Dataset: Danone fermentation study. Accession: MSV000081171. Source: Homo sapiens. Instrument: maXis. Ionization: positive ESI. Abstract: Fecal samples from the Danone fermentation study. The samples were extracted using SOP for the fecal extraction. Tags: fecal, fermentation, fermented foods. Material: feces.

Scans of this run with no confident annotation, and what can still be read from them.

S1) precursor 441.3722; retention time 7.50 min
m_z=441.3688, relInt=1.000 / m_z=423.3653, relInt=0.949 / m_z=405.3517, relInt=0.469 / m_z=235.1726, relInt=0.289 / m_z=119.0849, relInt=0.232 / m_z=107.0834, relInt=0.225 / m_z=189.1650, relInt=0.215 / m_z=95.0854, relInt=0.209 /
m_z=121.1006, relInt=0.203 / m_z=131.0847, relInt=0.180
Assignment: Losses from the precursor: 2 H2O to 405.3517. Low-mass fragments fit 95.0854 C7H11+. No formula scored well. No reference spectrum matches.

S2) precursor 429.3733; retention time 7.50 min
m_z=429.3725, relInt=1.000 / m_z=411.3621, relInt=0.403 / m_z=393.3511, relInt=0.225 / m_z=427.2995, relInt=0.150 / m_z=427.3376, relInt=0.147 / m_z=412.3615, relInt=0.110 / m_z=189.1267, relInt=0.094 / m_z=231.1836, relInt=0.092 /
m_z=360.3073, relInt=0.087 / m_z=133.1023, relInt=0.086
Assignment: Composition C29H49O2+; not identified further.

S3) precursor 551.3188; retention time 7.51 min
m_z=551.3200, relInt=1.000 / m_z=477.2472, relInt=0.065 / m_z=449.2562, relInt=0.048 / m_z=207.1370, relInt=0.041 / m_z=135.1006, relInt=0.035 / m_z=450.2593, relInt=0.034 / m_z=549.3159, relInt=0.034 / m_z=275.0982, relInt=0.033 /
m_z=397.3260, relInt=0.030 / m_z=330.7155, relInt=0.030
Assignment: Best ion formula, uncertain: C28H48NaO9+. This ion alone may not settle the call.

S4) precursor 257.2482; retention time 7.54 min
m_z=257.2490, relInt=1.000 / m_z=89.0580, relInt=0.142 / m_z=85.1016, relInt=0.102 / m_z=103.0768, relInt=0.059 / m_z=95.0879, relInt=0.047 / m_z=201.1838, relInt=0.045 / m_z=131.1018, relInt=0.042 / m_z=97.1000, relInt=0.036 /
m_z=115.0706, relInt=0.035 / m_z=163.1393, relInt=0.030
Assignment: Composition C16H33O2+; not identified further.

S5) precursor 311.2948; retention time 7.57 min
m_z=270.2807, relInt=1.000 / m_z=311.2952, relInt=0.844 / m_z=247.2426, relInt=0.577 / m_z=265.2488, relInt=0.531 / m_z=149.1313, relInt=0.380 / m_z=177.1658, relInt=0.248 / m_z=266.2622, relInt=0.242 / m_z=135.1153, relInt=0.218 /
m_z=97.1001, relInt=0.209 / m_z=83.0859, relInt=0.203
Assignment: Composition C20H39O2+; not identified further.

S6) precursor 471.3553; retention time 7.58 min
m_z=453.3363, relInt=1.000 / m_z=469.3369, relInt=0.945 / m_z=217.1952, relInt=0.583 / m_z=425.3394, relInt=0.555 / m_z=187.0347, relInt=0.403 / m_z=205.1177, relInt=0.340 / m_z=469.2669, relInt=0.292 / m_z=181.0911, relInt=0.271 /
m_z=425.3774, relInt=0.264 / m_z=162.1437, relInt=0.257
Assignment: No formula scored well. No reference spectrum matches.

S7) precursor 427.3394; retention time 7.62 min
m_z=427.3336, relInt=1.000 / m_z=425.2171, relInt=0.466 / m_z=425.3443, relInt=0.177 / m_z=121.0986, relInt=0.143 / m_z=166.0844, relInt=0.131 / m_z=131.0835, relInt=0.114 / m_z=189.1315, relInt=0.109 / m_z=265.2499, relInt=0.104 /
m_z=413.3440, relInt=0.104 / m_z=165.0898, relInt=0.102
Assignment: No formula scored well. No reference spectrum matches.

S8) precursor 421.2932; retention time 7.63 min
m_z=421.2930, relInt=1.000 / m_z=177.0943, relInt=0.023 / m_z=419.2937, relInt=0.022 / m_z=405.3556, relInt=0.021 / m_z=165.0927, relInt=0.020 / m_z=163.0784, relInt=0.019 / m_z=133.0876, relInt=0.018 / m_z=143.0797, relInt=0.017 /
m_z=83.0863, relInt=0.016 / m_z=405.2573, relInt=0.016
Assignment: Best ion formula, uncertain: C23H42NaO5+. This ion alone may not settle the call.

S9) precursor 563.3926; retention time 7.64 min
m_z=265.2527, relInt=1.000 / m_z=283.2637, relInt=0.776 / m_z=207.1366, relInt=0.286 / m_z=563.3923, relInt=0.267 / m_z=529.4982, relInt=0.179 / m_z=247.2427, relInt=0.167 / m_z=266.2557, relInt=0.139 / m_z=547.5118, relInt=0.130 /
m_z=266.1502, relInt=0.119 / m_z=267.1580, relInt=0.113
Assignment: Best ion formula, uncertain: C33H55O7+. The call may need more than this one scan. Estimated probability 0.55.
Fragment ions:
  247.2427: C18H31+
  265.2527: C18H33O+
  283.2637: C18H35O2+
  563.3923: precursor

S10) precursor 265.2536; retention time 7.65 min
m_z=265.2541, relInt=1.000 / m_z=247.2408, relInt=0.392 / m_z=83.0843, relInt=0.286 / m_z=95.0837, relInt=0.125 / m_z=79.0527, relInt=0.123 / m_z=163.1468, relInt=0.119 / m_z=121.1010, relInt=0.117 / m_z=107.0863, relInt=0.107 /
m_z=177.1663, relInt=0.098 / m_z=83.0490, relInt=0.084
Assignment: Composition C18H33O+; not identified further. This scan alone may not settle the call.

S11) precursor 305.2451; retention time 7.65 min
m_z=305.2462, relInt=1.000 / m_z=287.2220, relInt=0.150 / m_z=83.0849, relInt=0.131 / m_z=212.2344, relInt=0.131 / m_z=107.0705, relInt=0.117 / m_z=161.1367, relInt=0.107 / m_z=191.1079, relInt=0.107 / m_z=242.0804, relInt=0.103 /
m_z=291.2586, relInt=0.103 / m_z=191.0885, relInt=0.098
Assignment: Composition C18H34NaO2+; not identified further. This ion alone may not settle the call.

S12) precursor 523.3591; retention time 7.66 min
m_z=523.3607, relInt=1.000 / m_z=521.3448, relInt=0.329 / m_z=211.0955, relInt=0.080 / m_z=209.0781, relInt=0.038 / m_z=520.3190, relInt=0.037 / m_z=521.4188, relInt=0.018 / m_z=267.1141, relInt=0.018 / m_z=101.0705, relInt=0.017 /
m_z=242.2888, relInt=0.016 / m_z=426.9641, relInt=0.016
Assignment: Best ion formula, uncertain: C28H52NaO7+. This scan alone may not settle the call.

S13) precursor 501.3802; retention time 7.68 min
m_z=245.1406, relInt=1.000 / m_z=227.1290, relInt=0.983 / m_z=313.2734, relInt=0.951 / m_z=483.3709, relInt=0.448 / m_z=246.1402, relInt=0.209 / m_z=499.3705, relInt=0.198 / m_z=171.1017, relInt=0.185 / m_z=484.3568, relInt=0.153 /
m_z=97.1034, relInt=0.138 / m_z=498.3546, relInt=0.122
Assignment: Composition C28H53O7+; not identified further. Estimated probability 1.00.
Fragment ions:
  171.1017: C9H15O3+
  227.1290: C12H19O4+
  313.2734: C19H37O3+ (C9H16O4 lost)
  483.3709: C28H51O6+ (H2O lost)

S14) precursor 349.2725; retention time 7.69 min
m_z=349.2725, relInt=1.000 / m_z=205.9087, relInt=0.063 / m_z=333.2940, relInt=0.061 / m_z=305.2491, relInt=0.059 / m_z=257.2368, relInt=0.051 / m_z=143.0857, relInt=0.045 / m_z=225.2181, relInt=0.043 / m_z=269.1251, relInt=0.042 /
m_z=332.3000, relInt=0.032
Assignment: Best ion formula, uncertain: C22H37O3+. This scan alone may not settle the call.

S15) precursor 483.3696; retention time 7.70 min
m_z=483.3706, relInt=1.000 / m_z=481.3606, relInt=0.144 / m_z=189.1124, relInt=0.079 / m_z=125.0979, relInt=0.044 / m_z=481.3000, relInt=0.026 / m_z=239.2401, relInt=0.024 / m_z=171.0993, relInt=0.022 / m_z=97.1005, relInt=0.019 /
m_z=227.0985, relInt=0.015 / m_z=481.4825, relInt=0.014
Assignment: No formula scored well. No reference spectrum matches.
